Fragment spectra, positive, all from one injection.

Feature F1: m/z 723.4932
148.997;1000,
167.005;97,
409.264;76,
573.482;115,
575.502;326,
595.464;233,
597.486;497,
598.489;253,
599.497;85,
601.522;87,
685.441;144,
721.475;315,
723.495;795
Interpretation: Tentatively CCCCCC=CCC=CCCCCCCCC(=O)OCC(COP(=O)(O)OCC)OC(=O)CCCCCCCCCCCCCCC or a related isomer (C39H73O8P, [M+Na]+). Class: Glycerophospholipids. Confidence 0.52. RT 765 s.
Ranked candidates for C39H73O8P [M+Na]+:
1-palmitoyl-2-linoleoyl-glycero-3-phosphoethanol, CCCCCC=CCC=CCCCCCCCC(=O)OC(COC(=O)CCCCCCCCCCCCCCC)COP(=O)(O)OCC: 0.30
CCCCCC=CCC=CCCCCCCCC(=O)OCC(COP(=O)(O)OCC)OC(=O)CCCCCCCCCCCCCCC: 0.20
CCCCCC=CCC=CCCCCCCCC(=O)OC(COC(=O)C(C)CCCCCCCCCCCCC)COP(=O)(O)OCC: 0.04
not listed: 0.46
Peak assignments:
723.495 precursor
573.482 C35H66NaO4+
148.997 C2H7NaO4P+

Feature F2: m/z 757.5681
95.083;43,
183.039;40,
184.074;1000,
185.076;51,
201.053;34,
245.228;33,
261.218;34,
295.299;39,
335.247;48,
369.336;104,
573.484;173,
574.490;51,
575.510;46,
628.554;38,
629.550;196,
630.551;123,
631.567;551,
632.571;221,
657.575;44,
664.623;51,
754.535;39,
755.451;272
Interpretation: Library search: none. Tentative formulas, best first: C40H77N4O9+ (score 0.09, explains 77%). RT 643 s.

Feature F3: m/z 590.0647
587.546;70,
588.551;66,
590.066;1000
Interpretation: Likely inorganic or metal-containing ion. A better scan would help confirm this. Confidence 0.78. RT 648 s.

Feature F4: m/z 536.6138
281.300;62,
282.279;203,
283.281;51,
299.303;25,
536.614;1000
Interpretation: Tentative composition C37H78N+. RT 728 s.

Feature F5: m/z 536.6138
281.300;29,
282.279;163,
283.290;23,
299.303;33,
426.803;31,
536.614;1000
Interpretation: Tentative composition C37H78N+. A better scan would help confirm this. RT 690 s.

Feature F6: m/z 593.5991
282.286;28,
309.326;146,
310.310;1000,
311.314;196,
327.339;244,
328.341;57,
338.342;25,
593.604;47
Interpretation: [M+H]+ of C38H76N2O2; probably CCCCCCCCCCCCCCCCCC(=O)NCCNC(=O)CCCCCCCCCCCCCCCCC or a near isomer. Class: Fatty Acyls. Confidence 0.75. RT 715 s.
Ranked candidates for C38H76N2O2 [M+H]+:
CCCCCCCCCCCCCCCCCC(=O)NCCNC(=O)CCCCCCCCCCCCCCCCC: 0.75
not listed: 0.25
Peak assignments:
593.604 precursor
310.310 C20H40NO+
309.326 C20H41N2+

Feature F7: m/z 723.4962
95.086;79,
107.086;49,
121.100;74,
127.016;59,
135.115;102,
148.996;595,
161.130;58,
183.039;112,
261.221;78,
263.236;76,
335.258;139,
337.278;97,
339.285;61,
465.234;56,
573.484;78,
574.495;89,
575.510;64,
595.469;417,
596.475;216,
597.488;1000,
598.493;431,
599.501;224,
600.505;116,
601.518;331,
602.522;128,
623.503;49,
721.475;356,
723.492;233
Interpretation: Tentative composition C41H72O8P+. This spectrum alone may not be enough to confirm it. Confidence 0.60. RT 653 s.
Ranked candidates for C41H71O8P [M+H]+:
CCC=CCC=CCC=CCCCCCCCC(=O)OC(COC(=O)CCCCCCCC=CCC=CCCCCC)COP(=O)(O)OCC: 0.17
not listed: 0.83
Peak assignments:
723.492 precursor
623.503 C41H67O4+
601.518 C39H69O4+
599.501 C39H67O4+
597.488 C39H65O4+
573.484 C37H65O4+
335.258 C21H35O3+
263.236 C18H31O+
261.221 C18H29O+
127.016 C2H8O4P+
121.100 C9H13+
107.086 C8H11+
95.086 C7H11+

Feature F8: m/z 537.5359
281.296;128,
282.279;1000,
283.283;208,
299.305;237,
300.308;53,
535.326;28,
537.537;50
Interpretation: Tentatively N-[2-(hexadecanoylamino)ethyl]hexadecanamide, CCCCCCCCCCCCCCCC(=O)NCCNC(=O)CCCCCCCCCCCCCCC or a related isomer (C34H68N2O2, [M+H]+). Class: Fatty Acyls. Confidence 0.68. RT 719 s.
Ranked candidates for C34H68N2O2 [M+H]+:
N-[2-(hexadecanoylamino)ethyl]hexadecanamide, CCCCCCCCCCCCCCCC(=O)NCCNC(=O)CCCCCCCCCCCCCCC: 0.68
not listed: 0.32
Peak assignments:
537.537 precursor
299.305 C18H39N2O+
282.279 C18H36NO+
281.296 C18H37N2+

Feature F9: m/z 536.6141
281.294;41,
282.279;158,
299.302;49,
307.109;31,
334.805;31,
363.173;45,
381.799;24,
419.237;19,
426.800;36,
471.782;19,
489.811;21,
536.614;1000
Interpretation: Tentative composition C37H78N+. A better scan would help confirm this. RT 656 s.

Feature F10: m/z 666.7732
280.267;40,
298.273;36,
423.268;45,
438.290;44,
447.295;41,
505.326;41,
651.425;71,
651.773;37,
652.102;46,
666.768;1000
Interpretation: Likely inorganic or metal-containing ion. A better scan would help confirm this. Confidence 0.74. RT 701 s.

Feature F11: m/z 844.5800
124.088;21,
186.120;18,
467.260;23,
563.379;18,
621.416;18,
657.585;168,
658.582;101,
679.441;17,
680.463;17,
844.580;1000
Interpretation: Tentative composition C47H84NNaO8P+. RT 631 s.
Peak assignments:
844.580 precursor
657.585 C46H75NO+•
621.416 C35H60NO6P+•

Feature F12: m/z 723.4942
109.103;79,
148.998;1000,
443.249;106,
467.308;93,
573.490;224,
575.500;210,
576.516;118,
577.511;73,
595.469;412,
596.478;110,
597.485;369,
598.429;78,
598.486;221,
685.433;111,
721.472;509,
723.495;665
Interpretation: Tentative composition C41H72O8P+. This ion alone may not settle the call. RT 773 s.

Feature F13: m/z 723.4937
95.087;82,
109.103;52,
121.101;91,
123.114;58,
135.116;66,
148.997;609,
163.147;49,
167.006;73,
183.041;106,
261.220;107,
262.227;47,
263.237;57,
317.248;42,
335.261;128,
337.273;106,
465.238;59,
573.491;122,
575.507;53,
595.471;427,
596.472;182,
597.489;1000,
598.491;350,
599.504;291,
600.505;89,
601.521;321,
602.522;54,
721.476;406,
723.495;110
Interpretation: Composition C39H73NaO8P+; not identified further. This ion alone may not settle the call. RT 620 s.

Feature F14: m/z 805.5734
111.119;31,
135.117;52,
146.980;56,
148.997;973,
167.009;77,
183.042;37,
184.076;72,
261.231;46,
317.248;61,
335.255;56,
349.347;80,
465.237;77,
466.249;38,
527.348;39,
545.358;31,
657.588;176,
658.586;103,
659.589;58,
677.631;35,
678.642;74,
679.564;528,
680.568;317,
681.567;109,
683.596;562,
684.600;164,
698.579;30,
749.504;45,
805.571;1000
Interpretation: Tentative composition C45H83NaO8P+. This ion alone may not settle the call. Confidence 0.63. RT 644 s.
Peak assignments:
805.571 precursor
749.504 C41H75NaO8P+
683.596 C43H80NaO4+
465.237 C23H39NaO6P+
349.347 C24H45O+
335.255 C19H36NaO3+
317.248 C21H33O2+
148.997 C2H7NaO4P+
135.117 C10H15+

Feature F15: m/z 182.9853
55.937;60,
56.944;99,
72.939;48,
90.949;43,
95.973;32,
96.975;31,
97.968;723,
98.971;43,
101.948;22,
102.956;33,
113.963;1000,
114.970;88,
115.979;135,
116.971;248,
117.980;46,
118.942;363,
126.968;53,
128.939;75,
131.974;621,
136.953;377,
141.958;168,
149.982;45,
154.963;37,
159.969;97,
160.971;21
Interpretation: Likely inorganic or metal-containing ion. Confidence 0.80. RT 803 s.

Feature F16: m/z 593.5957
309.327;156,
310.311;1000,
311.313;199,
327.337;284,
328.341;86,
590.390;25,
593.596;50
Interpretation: [M+H]+ of C38H76N2O2; probably CCCCCCCCCCCCCCCCCC(=O)NCCNC(=O)CCCCCCCCCCCCCCCCC or a near isomer. Class: Fatty Acyls. Confidence 0.75. RT 712 s.
Ranked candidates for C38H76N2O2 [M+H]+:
CCCCCCCCCCCCCCCCCC(=O)NCCNC(=O)CCCCCCCCCCCCCCCCC: 0.75
not listed: 0.25
Peak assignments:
593.596 precursor
327.337 C20H43N2O+
310.311 C20H40NO+
309.327 C20H41N2+

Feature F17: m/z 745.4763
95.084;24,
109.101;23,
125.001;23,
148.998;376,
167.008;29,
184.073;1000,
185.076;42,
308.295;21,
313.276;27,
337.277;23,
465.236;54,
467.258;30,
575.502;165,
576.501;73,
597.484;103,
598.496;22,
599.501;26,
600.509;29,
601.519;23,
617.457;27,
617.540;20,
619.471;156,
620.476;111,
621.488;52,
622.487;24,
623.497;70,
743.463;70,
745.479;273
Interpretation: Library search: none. Tentative formulas, best first: C38H70N2O10P+ (score 0.16, explains 93%). RT 639 s.

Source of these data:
Source given for the study: food metagenome
Instrument: maXis
Study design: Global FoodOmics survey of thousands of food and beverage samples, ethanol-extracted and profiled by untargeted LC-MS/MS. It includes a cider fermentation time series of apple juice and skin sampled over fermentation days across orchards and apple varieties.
Material: food
Extract: ethanol-water
Method: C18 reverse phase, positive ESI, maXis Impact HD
Data set: GFOP - Food - Plate1-26;28
MassIVE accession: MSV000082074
